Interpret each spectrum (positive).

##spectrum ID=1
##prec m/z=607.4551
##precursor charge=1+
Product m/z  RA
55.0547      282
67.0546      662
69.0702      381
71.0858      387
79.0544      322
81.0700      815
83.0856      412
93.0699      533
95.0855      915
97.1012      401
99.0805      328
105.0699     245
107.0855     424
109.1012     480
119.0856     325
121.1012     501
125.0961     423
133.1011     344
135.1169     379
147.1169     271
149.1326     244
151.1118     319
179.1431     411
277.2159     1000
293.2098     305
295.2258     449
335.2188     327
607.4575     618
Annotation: Tentative composition C36H63O7+. This ion alone may not settle the call. (p = 0.66). tR 5.4 min.
Assigned peaks: 55.0547 = C4H7+; 67.0546 = C5H7+; 69.0702 = C5H9+; 71.0858 = C5H11+; 79.0544 = C6H7+; 81.0700 = C6H9+; 83.0856 = C6H11+; 93.0699 = C7H9+; 95.0855 = C7H11+; 97.1012 = C7H13+; 99.0805 = C6H11O+; 105.0699 = C8H9+; 107.0855 = C8H11+; 109.1012 = C8H13+; 119.0856 = C9H11+; 125.0961 = C8H13O+; 133.1011 = C10H13+; 135.1169 = C10H15+; 147.1169 = C11H15+; 149.1326 = C11H17+; 151.1118 = C10H15O+; 179.1431 = C12H19O+; 277.2159 = C18H29O2+; 293.2098 = C18H29O3+; 295.2258 = C18H31O3+; 607.4575 = C36H63O7+ precursor

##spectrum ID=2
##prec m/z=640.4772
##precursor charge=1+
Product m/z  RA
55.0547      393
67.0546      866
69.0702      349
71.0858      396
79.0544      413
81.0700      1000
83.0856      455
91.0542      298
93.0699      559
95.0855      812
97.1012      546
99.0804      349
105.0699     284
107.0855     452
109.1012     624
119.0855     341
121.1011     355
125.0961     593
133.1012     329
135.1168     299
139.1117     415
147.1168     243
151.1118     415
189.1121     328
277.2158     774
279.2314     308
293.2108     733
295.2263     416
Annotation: Likely formula C36H62O8 ([M+NH4]+, ion C36H66NO8+). (p = 0.73). tR 5.4 min.
Assigned peaks: 55.0547 = C4H7+; 67.0546 = C5H7+; 69.0702 = C5H9+; 71.0858 = C5H11+; 79.0544 = C6H7+; 81.0700 = C6H9+; 83.0856 = C6H11+; 91.0542 = C7H7+; 93.0699 = C7H9+; 95.0855 = C7H11+; 97.1012 = C7H13+; 99.0804 = C6H11O+; 105.0699 = C8H9+; 107.0855 = C8H11+; 109.1012 = C8H13+; 119.0855 = C9H11+; 125.0961 = C8H13O+; 133.1012 = C10H13+; 135.1168 = C10H15+; 139.1117 = C9H15O+; 147.1168 = C11H15+; 151.1118 = C10H15O+; 189.1121 = C9H17O4+; 277.2158 = C18H29O2+; 279.2314 = C18H31O2+; 293.2108 = C18H29O3+; 295.2263 = C18H31O3+

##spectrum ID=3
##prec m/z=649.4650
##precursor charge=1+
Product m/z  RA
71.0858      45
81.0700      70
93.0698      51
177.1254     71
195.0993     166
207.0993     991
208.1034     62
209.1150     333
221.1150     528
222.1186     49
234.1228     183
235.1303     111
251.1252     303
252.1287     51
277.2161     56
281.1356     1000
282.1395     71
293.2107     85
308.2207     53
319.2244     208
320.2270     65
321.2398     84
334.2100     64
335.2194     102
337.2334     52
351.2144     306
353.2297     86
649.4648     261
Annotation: Tentative composition C36H66NaO8+. This ion alone may not settle the call. (p = 0.73). tR 5.4 min.
Assigned peaks: 71.0858 = C5H11+; 81.0700 = C6H9+; 93.0698 = C7H9+; 177.1254 = C10H18NaO+; 195.0993 = C9H16NaO3+; 207.0993 = C10H16NaO3+; 209.1150 = C10H18NaO3+; 221.1150 = C11H18NaO3+; 235.1303 = C12H20NaO3+; 251.1252 = C12H20NaO4+; 277.2161 = C18H29O2+; 281.1356 = C13H22NaO5+; 293.2107 = C18H29O3+; 319.2244 = C18H32NaO3+; 321.2398 = C18H34NaO3+; 335.2194 = C18H32NaO4+; 337.2334 = C18H34NaO4+; 351.2144 = C18H32NaO5+; 353.2297 = C18H34NaO5+; 649.4648 = C36H66NaO8+ precursor

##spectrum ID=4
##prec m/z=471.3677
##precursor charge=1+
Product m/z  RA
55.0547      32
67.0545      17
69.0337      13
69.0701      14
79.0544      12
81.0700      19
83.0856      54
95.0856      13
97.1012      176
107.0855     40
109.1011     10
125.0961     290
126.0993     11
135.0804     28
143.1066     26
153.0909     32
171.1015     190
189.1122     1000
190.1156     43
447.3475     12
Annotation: Tentative composition C27H51O6+. Class: Fatty Acyls. (p = 0.84). tR 5.4 min.
Assigned peaks: 83.0856 = C6H11+; 97.1012 = C7H13+; 125.0961 = C8H13O+; 171.1015 = C9H15O3+; 189.1122 = C9H17O4+

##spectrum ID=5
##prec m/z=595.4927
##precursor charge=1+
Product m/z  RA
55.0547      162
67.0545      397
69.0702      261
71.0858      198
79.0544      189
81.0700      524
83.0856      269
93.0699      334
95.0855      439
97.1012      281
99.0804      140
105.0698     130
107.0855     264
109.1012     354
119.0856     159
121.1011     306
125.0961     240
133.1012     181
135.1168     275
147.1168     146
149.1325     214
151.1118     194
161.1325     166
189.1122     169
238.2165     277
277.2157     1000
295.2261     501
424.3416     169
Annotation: Tentative composition C36H67O6+. The call may need more than this one scan. (p = 0.69). tR 5.4 min.
Assigned peaks: 55.0547 = C4H7+; 67.0545 = C5H7+; 69.0702 = C5H9+; 71.0858 = C5H11+; 79.0544 = C6H7+; 81.0700 = C6H9+; 83.0856 = C6H11+; 93.0699 = C7H9+; 95.0855 = C7H11+; 97.1012 = C7H13+; 99.0804 = C6H11O+; 105.0698 = C8H9+; 107.0855 = C8H11+; 109.1012 = C8H13+; 119.0856 = C9H11+; 125.0961 = C8H13O+; 133.1012 = C10H13+; 135.1168 = C10H15+; 147.1168 = C11H15+; 149.1325 = C11H17+; 151.1118 = C10H15O+; 161.1325 = C12H17+; 189.1122 = C9H17O4+; 277.2157 = C18H29O2+; 295.2261 = C18H31O3+

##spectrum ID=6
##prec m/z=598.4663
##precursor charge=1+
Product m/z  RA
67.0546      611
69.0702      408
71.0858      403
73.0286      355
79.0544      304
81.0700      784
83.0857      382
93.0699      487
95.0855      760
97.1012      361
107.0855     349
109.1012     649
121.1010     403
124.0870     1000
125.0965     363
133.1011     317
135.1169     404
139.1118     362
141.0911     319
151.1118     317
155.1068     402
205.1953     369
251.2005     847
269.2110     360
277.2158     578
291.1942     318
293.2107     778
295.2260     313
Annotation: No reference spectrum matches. No formula scored well. Small ions: 155.1068 C9H15O2+, 141.0911 C8H13O2+, 135.1169 C10H15+, 133.1011 C10H13+, 125.0965 C8H13O+, 109.1012 C8H13+, 107.0855 C8H11+, 97.1012 C7H13+, 95.0855 C7H11+, 93.0699 C7H9+, 83.0857 C6H11+, 81.0700 C6H9+, 79.0544 C6H7+, 73.0286 C3H5O2+, 71.0858 C5H11+, 69.0702 C5H9+, 67.0546 C5H7+. tR 5.5 min.

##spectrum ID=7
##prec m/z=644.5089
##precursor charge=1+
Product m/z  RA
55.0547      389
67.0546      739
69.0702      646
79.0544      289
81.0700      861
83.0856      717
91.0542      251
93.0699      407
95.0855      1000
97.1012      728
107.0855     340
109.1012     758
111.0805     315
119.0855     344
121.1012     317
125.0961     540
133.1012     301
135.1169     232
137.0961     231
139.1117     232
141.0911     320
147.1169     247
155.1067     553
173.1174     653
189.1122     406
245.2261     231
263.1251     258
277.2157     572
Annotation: Tentative composition C36H70NO8+. tR 5.5 min.
Assigned peaks: 55.0547 = C4H7+; 67.0546 = C5H7+; 69.0702 = C5H9+; 79.0544 = C6H7+; 81.0700 = C6H9+; 83.0856 = C6H11+; 91.0542 = C7H7+; 93.0699 = C7H9+; 95.0855 = C7H11+; 97.1012 = C7H13+; 107.0855 = C8H11+; 109.1012 = C8H13+; 111.0805 = C7H11O+; 119.0855 = C9H11+; 125.0961 = C8H13O+; 133.1012 = C10H13+; 135.1169 = C10H15+; 137.0961 = C9H13O+; 139.1117 = C9H15O+; 141.0911 = C8H13O2+; 147.1169 = C11H15+; 155.1067 = C9H15O2+; 173.1174 = C9H17O3+; 189.1122 = C9H17O4+; 245.2261 = C18H29+; 277.2157 = C18H29O2+

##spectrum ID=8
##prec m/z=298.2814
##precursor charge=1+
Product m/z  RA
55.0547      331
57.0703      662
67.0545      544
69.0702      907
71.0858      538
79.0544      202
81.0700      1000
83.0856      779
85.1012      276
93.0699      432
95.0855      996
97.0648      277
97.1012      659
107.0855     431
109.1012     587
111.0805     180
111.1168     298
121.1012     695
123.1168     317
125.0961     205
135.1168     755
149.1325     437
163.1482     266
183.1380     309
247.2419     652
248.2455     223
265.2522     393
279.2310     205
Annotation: Tentative composition C19H37O2+. What was isolated is the M+1 isotope of that ion. (p = 0.86). tR 5.5 min.

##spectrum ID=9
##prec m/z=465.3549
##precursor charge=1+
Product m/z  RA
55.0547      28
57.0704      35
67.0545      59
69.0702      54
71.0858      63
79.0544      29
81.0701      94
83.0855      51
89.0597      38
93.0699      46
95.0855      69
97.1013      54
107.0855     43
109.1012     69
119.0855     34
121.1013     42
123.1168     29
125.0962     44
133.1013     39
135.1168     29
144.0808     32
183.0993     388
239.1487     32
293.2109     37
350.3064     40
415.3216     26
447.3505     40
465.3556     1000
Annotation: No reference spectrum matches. No formula scored well. Small ions: 144.0808 C10H10N+, 135.1168 C10H15+, 133.1013 C10H13+, 123.1168 C9H15+, 119.0855 C9H11+, 109.1012 C8H13+, 107.0855 C8H11+, 97.1013 C7H13+, 95.0855 C7H11+, 93.0699 C7H9+, 89.0597 C4H9O2+, 83.0855 C6H11+, 81.0701 C6H9+, 79.0544 C6H7+, 71.0858 C5H11+, 69.0702 C5H9+, 67.0545 C5H7+, 57.0704 C4H9+, 55.0547 C4H7+. tR 5.5 min.

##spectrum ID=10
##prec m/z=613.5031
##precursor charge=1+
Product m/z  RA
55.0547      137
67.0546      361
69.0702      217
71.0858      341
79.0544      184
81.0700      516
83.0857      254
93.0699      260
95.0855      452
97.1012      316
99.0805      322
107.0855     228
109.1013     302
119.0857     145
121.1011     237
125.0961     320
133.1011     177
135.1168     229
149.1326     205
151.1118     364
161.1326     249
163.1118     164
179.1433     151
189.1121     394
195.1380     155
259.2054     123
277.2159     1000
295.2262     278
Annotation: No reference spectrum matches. Ranked ion formulas (unconfirmed): C36H69O7+, score 0.81. Top candidate: [M+H]+ of C36H68O7. Under C36H69O7+: assigned ions: 295.2262 C18H31O3+, 277.2159 C18H29O2+, 259.2054 C18H27O+, 195.1380 C12H19O2+, 189.1121 C9H17O4+, 179.1433 C12H19O+, 163.1118 C11H15O+, 161.1326 C12H17+, 151.1118 C10H15O+, 149.1326 C11H17+, 135.1168 C10H15+, 133.1011 C10H13+, 125.0961 C8H13O+, 119.0857 C9H11+, 109.1013 C8H13+, 107.0855 C8H11+, 99.0805 C6H11O+, 97.1012 C7H13+, 95.0855 C7H11+, 93.0699 C7H9+, 83.0857 C6H11+, 81.0700 C6H9+, 79.0544 C6H7+, 71.0858 C5H11+, 69.0702 C5H9+, 67.0546 C5H7+, 55.0547 C4H7+. tR 5.5 min.

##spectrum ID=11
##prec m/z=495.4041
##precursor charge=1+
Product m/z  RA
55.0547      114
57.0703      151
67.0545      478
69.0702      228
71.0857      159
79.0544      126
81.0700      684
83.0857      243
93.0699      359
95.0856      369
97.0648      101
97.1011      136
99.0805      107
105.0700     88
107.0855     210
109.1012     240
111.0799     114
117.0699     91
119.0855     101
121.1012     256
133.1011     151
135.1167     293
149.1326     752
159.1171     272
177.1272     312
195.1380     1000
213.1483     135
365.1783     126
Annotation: Tentative composition C30H55O5+. (p = 0.82). tR 5.5 min.
Assigned peaks: 55.0547 = C4H7+; 57.0703 = C4H9+; 67.0545 = C5H7+; 69.0702 = C5H9+; 71.0857 = C5H11+; 79.0544 = C6H7+; 81.0700 = C6H9+; 83.0857 = C6H11+; 93.0699 = C7H9+; 95.0856 = C7H11+; 97.0648 = C6H9O+; 97.1011 = C7H13+; 99.0805 = C6H11O+; 105.0700 = C8H9+; 107.0855 = C8H11+; 109.1012 = C8H13+; 111.0799 = C7H11O+; 117.0699 = C9H9+; 119.0855 = C9H11+; 133.1011 = C10H13+; 135.1167 = C10H15+; 149.1326 = C11H17+; 159.1171 = C12H15+; 177.1272 = C12H17O+; 195.1380 = C12H19O2+; 213.1483 = C12H21O3+

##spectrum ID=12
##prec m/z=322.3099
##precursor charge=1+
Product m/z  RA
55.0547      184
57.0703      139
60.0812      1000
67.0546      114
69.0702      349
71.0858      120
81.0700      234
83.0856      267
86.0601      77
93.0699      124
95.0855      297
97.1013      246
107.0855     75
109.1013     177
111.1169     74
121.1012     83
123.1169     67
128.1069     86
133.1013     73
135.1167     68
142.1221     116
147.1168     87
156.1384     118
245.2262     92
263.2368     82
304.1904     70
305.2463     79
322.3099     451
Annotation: [M+H]+ of C21H39NO; a weak lead is N-propan-2-yloctadeca-9,12-dienamide, CCCCCC=CCC=CCCCCCCCC(=O)NC(C)C or something close to it. Class: Fatty Acyls. (p = 0.51). tR 5.5 min.
Assigned peaks: 55.0547 = C4H7+; 57.0703 = C4H9+; 60.0812 = C3H10N+; 67.0546 = C5H7+; 69.0702 = C5H9+; 71.0858 = C5H11+; 81.0700 = C6H9+; 83.0856 = C6H11+; 86.0601 = C4H8NO+; 93.0699 = C7H9+; 95.0855 = C7H11+; 97.1013 = C7H13+; 107.0855 = C8H11+; 109.1013 = C8H13+; 111.1169 = C8H15+; 123.1169 = C9H15+; 128.1069 = C7H14NO+; 133.1013 = C10H13+; 135.1167 = C10H15+; 142.1221 = C8H16NO+; 147.1168 = C11H15+; 156.1384 = C9H18NO+; 245.2262 = C18H29+ (loss of C3H11NO); 263.2368 = C18H31O+ (loss of C3H9N); 322.3099 = C21H40NO+ precursor
Structure candidates for C21H39NO [M+H]+, most likely first: 0.28 N-propan-2-yloctadeca-9,12-dienamide, CCCCCC=CCC=CCCCCCCCC(=O)NC(C)C; 0.04 N-propyloctadeca-9,12-dienamide, CCCCCC=CCC=CCCCCCCCC(=O)NCCC; 0.68 other

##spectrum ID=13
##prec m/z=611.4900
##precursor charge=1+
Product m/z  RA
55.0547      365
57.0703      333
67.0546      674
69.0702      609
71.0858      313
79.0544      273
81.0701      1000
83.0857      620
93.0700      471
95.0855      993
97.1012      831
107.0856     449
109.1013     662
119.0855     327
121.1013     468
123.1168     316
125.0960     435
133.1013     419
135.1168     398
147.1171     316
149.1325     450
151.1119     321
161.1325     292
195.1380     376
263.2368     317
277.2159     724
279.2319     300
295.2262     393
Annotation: Tentative composition C36H67O7+. (p = 0.77). tR 5.6 min.
Assigned peaks: 55.0547 = C4H7+; 57.0703 = C4H9+; 67.0546 = C5H7+; 69.0702 = C5H9+; 71.0858 = C5H11+; 79.0544 = C6H7+; 81.0701 = C6H9+; 83.0857 = C6H11+; 93.0700 = C7H9+; 95.0855 = C7H11+; 97.1012 = C7H13+; 107.0856 = C8H11+; 109.1013 = C8H13+; 119.0855 = C9H11+; 123.1168 = C9H15+; 125.0960 = C8H13O+; 133.1013 = C10H13+; 135.1168 = C10H15+; 147.1171 = C11H15+; 149.1325 = C11H17+; 151.1119 = C10H15O+; 161.1325 = C12H17+; 195.1380 = C12H19O2+; 263.2368 = C18H31O+; 277.2159 = C18H29O2+; 279.2319 = C18H31O2+; 295.2262 = C18H31O3+
Structure candidates for C36H68O8 [M+H-H2O]+, most likely first: 0.07 CCCCCC=CCC(O)C(O)CCCCCCCC(=O)OC(CCCCCCCC(=O)O)C(O)CCCCCCCCO (in silico); 0.06 CCCCCC=CCC(O)C(O)CCCCCCCC(=O)OC(CCCCCCCC(=O)O)C(O)CC(O)CCCCCC (in silico); 0.87 other

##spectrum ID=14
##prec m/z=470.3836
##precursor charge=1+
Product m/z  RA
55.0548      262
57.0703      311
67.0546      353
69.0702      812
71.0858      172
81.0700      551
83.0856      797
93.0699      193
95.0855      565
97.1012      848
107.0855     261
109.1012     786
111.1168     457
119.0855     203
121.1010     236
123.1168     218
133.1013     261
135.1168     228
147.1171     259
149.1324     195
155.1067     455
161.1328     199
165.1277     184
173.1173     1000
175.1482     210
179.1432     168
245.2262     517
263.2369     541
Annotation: Tentative composition C27H52NO5+. (p = 0.64). tR 5.6 min.
Assigned peaks: 55.0548 = C4H7+; 57.0703 = C4H9+; 67.0546 = C5H7+; 69.0702 = C5H9+; 71.0858 = C5H11+; 81.0700 = C6H9+; 83.0856 = C6H11+; 93.0699 = C7H9+; 95.0855 = C7H11+; 97.1012 = C7H13+; 107.0855 = C8H11+; 109.1012 = C8H13+; 111.1168 = C8H15+; 119.0855 = C9H11+; 123.1168 = C9H15+; 133.1013 = C10H13+; 135.1168 = C10H15+; 147.1171 = C11H15+; 149.1324 = C11H17+; 155.1067 = C9H15O2+; 161.1328 = C12H17+; 165.1277 = C11H17O+; 173.1173 = C9H17O3+; 175.1482 = C13H19+; 179.1432 = C12H19O+; 245.2262 = C18H29+; 263.2369 = C18H31O+

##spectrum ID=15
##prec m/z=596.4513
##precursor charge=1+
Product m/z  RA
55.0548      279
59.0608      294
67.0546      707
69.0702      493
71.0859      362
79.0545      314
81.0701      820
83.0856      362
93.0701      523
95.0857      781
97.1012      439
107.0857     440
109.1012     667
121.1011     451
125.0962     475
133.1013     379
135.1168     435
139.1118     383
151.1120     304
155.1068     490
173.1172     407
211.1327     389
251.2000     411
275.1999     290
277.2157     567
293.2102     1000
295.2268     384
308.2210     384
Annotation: Tentative composition C34H62NO7+. (p = 0.76). tR 5.6 min.
Assigned peaks: 55.0548 = C4H7+; 67.0546 = C5H7+; 69.0702 = C5H9+; 71.0859 = C5H11+; 79.0545 = C6H7+; 81.0701 = C6H9+; 83.0856 = C6H11+; 93.0701 = C7H9+; 95.0857 = C7H11+; 97.1012 = C7H13+; 107.0857 = C8H11+; 109.1012 = C8H13+; 125.0962 = C8H13O+; 133.1013 = C10H13+; 135.1168 = C10H15+; 139.1118 = C9H15O+; 151.1120 = C10H15O+; 155.1068 = C9H15O2+; 173.1172 = C9H17O3+; 211.1327 = C12H19O3+; 251.2000 = C16H27O2+; 275.1999 = C18H27O2+; 277.2157 = C18H29O2+; 293.2102 = C18H29O3+; 295.2268 = C18H31O3+; 308.2210 = C18H30NO3+

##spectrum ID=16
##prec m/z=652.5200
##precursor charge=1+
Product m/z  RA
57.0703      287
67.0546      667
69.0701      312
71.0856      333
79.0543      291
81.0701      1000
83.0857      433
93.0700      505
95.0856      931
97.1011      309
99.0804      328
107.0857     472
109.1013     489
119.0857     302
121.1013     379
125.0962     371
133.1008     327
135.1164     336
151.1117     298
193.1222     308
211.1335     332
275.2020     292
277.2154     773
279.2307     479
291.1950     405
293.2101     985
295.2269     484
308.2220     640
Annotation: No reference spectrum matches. No formula scored well. Small ions: 135.1164 C10H15+, 133.1008 C10H13+, 125.0962 C8H13O+, 119.0857 C9H11+, 109.1013 C8H13+, 107.0857 C8H11+, 97.1011 C7H13+, 95.0856 C7H11+, 93.0700 C7H9+, 83.0857 C6H11+, 81.0701 C6H9+, 79.0543 C6H7+, 71.0856 C5H11+, 69.0701 C5H9+, 67.0546 C5H7+, 57.0703 C4H9+. tR 5.6 min.

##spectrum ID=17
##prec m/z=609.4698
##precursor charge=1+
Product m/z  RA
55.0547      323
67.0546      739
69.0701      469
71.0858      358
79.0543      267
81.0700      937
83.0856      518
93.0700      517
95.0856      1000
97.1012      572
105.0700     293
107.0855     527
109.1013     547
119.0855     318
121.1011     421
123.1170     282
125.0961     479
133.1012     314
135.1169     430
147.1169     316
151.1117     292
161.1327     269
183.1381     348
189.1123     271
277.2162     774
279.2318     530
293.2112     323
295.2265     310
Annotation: Likely formula C36H64O7 ([M+H]+, ion C36H65O7+). This ion alone may not settle the call. (p = 0.78). tR 5.6 min.
Assigned peaks: 55.0547 = C4H7+; 67.0546 = C5H7+; 69.0701 = C5H9+; 71.0858 = C5H11+; 79.0543 = C6H7+; 81.0700 = C6H9+; 83.0856 = C6H11+; 93.0700 = C7H9+; 95.0856 = C7H11+; 97.1012 = C7H13+; 105.0700 = C8H9+; 107.0855 = C8H11+; 109.1013 = C8H13+; 119.0855 = C9H11+; 123.1170 = C9H15+; 125.0961 = C8H13O+; 133.1012 = C10H13+; 135.1169 = C10H15+; 147.1169 = C11H15+; 151.1117 = C10H15O+; 161.1327 = C12H17+; 183.1381 = C11H19O2+; 189.1123 = C9H17O4+; 277.2162 = C18H29O2+; 279.2318 = C18H31O2+; 293.2112 = C18H29O3+; 295.2265 = C18H31O3+

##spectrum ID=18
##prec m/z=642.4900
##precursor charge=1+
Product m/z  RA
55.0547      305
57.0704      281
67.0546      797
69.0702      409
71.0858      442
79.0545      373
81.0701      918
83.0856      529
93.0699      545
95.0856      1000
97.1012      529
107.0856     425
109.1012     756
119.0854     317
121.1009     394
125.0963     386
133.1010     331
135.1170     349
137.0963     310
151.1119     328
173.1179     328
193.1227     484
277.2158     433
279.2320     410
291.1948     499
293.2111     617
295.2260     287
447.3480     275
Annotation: Tentative composition C36H68NO8+. (p = 0.69). tR 5.6 min.
Assigned peaks: 55.0547 = C4H7+; 57.0704 = C4H9+; 67.0546 = C5H7+; 69.0702 = C5H9+; 71.0858 = C5H11+; 79.0545 = C6H7+; 81.0701 = C6H9+; 83.0856 = C6H11+; 93.0699 = C7H9+; 95.0856 = C7H11+; 97.1012 = C7H13+; 107.0856 = C8H11+; 109.1012 = C8H13+; 119.0854 = C9H11+; 125.0963 = C8H13O+; 133.1010 = C10H13+; 135.1170 = C10H15+; 137.0963 = C9H13O+; 151.1119 = C10H15O+; 173.1179 = C9H17O3+; 193.1227 = C12H17O2+; 277.2158 = C18H29O2+; 279.2320 = C18H31O2+; 291.1948 = C18H27O3+; 293.2111 = C18H29O3+; 295.2260 = C18H31O3+

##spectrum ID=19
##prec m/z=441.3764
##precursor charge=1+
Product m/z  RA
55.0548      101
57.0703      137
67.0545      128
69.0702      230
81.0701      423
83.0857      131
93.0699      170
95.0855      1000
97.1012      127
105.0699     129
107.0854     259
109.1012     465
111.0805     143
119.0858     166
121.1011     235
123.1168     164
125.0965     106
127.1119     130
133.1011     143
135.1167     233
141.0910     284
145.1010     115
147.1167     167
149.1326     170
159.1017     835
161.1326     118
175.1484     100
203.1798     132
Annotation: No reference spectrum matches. No formula scored well. Small ions: 161.1326 C12H17+, 159.1017 C8H15O3+, 149.1326 C11H17+, 147.1167 C11H15+, 145.1010 C11H13+, 135.1167 C10H15+, 133.1011 C10H13+, 127.1119 C8H15O+, 125.0965 C8H13O+, 123.1168 C9H15+, 119.0858 C9H11+, 109.1012 C8H13+, 107.0854 C8H11+, 105.0699 C8H9+, 97.1012 C7H13+, 95.0855 C7H11+, 93.0699 C7H9+, 83.0857 C6H11+, 81.0701 C6H9+, 69.0702 C5H9+, 67.0545 C5H7+, 57.0703 C4H9+, 55.0548 C4H7+. tR 5.6 min.

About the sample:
Source given for the study: environmental samples
Mass spectrometer: Q Exactive
Preparation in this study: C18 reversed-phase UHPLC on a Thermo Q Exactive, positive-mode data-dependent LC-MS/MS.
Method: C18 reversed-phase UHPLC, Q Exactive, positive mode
Data set: EMP 500 Metabolomics
Accession: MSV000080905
